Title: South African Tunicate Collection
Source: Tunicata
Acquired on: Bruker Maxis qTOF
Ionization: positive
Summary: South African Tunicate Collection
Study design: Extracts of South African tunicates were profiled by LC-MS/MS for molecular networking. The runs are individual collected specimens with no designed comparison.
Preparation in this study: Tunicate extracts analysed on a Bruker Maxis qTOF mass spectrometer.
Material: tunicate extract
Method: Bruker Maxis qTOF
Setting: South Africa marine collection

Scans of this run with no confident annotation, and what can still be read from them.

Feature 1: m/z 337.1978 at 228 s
138.066 <7> <C6H8N3O+>
142.178 <7>
206.094 <7>
210.973 <7>
293.172 <15> <C13H21N6O2+>
294.163 <7>
294.195 <5> <C14H24N5O2+>
320.890 <6>
335.182 <8>
337.200 <100> <precursor>
-> [M+H]+ of C15H24N6O3, probably C1CN(c2nc(N3CCOCC3)nc(N3CCOCC3)n2)CCO1. Confidence 0.73.
Candidates for C15H24N6O3 [M+H]+, with the chance of each: C1CN(c2nc(N3CCOCC3)nc(N3CCOCC3)n2)CCO1, p=0.73; something else, p=0.27

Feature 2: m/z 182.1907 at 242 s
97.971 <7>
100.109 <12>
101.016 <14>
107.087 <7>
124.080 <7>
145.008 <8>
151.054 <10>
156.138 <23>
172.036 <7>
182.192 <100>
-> Tentative composition C12H24N+. A better scan would help confirm this.

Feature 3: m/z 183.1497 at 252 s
139.107 <4>
145.009 <6>
145.105 <4>
156.139 <100> <C9H18NO+>
157.142 <16>
163.017 <12>
183.149 <29> <precursor>
-> The ion is C10H19N2O+. A better scan would help confirm this. Confidence 0.95.

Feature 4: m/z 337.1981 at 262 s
137.085 <1>
138.066 <2> <C6H8N3O+>
181.109 <1> <C8H13N4O+>
249.145 <3> <C11H17N6O+>
268.133 <1>
293.172 <20> <C13H21N6O2+>
294.175 <4>
295.180 <1>
337.199 <100> <precursor>
-> [M+H]+ of C15H24N6O3, probably C1CN(c2nc(N3CCOCC3)nc(N3CCOCC3)n2)CCO1. Confidence 0.73.
Candidates for C15H24N6O3 [M+H]+, with the chance of each: C1CN(c2nc(N3CCOCC3)nc(N3CCOCC3)n2)CCO1, p=0.73; 4-(3,5-dimorpholin-4-yl-1,2,4-triazin-6-yl)morpholine, C1CN(c2nnc(N3CCOCC3)c(N3CCOCC3)n2)CCO1, p=0.04; something else, p=0.23

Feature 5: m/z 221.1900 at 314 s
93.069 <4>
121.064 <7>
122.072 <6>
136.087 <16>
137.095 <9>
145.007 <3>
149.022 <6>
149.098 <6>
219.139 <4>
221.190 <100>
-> C15H25O+; most likely C15H24O as [M+H]+. No structure assigned.

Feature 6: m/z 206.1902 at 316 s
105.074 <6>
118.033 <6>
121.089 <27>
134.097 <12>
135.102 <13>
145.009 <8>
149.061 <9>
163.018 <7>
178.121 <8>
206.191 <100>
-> C14H24N+; most likely C14H23N as [M+H]+. No structure assigned.

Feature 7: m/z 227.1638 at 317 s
141.092 <6> <C8H13O2+>
153.092 <17> <C9H13O2+>
167.851 <6>
197.154 <6> <C12H21O2+>
207.104 <6>
209.154 <100> <C13H21O2+>
210.158 <16>
225.111 <10>
225.149 <10>
227.163 <8> <precursor>
-> C13H23O3+; most likely C13H22O3 as [M+H]+. No structure assigned. Confidence 0.83.

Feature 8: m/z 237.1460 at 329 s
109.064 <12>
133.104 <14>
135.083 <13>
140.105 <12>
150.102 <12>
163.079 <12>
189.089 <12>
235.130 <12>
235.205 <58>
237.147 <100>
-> Formula: undetermined. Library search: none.

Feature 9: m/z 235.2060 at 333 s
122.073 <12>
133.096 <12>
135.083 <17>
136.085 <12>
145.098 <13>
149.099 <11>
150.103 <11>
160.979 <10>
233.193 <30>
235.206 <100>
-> Tentative composition C16H27O+. A better scan would help confirm this.

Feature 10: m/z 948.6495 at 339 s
412.286 <48> <C26H38NO3+>
413.289 <19>
430.296 <24> <C26H40NO4+>
448.304 <14>
466.316 <29>
467.321 <12>
488.299 <100>
489.302 <19>
931.626 <29> <C52H87N2O12+>
932.627 <14>
-> Tentatively glycocholic acid, CC(CCC(=O)NCC(=O)O)C1CCC2C3C(O)CC4CC(O)CCC4(C)C3CC(O)C12C or a related isomer (C26H43NO6, [2M+NH4]+). Another ion of the same compound would help confirm this. Confidence 0.55.

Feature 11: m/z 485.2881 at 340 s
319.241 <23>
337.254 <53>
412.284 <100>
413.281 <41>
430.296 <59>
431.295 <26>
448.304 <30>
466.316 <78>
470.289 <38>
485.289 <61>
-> Tentative composition C22H46O9P+. The call may need more than this one scan. Much of the strong signal is not assigned to this ion.

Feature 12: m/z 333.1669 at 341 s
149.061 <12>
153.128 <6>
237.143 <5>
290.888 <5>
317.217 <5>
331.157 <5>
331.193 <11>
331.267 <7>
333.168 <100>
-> Tentative composition C17H26NaO5+. Another ion of the same compound would help confirm this.

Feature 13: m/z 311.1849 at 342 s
133.100 <19>
153.056 <27> <C8H9O3+>
209.118 <100> <C12H17O3+>
237.114 <98> <C13H17O4+>
238.116 <31>
255.121 <48> <C13H19O5+>
265.184 <17>
293.176 <21> <C17H25O4+>
294.176 <18>
311.187 <34> <precursor>
-> C17H27O5+; most likely C17H26O5 as [M+H]+. No structure assigned. Confidence 0.71.

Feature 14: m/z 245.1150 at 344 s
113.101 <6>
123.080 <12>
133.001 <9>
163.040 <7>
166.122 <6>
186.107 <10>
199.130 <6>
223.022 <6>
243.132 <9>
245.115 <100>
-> C13H18NaO3+; most likely C13H18O3 as [M+Na]+. No structure assigned.

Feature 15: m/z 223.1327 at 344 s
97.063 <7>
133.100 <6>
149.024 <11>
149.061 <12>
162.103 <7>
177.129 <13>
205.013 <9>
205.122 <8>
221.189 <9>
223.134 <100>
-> The ion is C13H19O3+. A better scan would help confirm this.
